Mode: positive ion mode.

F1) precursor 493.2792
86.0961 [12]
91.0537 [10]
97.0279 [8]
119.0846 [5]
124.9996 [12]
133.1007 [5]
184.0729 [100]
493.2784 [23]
Small ions: 133.1007 C10H13+, 91.0537 C7H7+, 86.0961 C5H12N+. Formula: undetermined. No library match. Observed at 11.1 min.

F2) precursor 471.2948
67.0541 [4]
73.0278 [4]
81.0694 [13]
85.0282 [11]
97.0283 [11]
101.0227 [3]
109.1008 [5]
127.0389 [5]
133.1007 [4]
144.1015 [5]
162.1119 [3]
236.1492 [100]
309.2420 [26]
The ion at 236.1492 would be the monomer if this is a proton-bound dimer. Neutral losses: C6H10O5 to 309.2420. Small ions: 144.1015 C7H14NO2+, 97.0283 C5H5O2+, 85.0282 C4H5O2+, 81.0694 C6H9+. Formula: undetermined. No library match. Observed at 11.7 min.

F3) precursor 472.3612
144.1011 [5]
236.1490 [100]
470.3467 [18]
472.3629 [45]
Tentative composition C26H50NO6+. Confidence 0.80. Observed at 12.3 min.
Annotated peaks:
472.3629: C26H50NO6+ precursor
236.1490: C10H22NO5+
144.1011: C7H14NO2+

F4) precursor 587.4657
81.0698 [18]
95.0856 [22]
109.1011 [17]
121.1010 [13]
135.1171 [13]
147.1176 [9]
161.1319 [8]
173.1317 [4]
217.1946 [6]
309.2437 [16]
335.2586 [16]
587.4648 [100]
Tentative composition C37H63O5+. Confidence 0.85. Observed at 19.5 min.
Annotated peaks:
587.4648: C37H63O5+ precursor
335.2586: C21H35O3+
217.1946: C16H25+
173.1317: C13H17+
161.1319: C12H17+
135.1171: C10H15+
121.1010: C9H13+
109.1011: C8H13+
95.0856: C7H11+
81.0698: C6H9+

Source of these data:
Species: Orbicella faveolata
Mass spectrometer: impact II
Preparation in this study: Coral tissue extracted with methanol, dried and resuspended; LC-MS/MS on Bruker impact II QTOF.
This injection: treatment: amoxicillin; material: coral tissue extract; time: Fall; setting: Sand; health: SCTLD present
Data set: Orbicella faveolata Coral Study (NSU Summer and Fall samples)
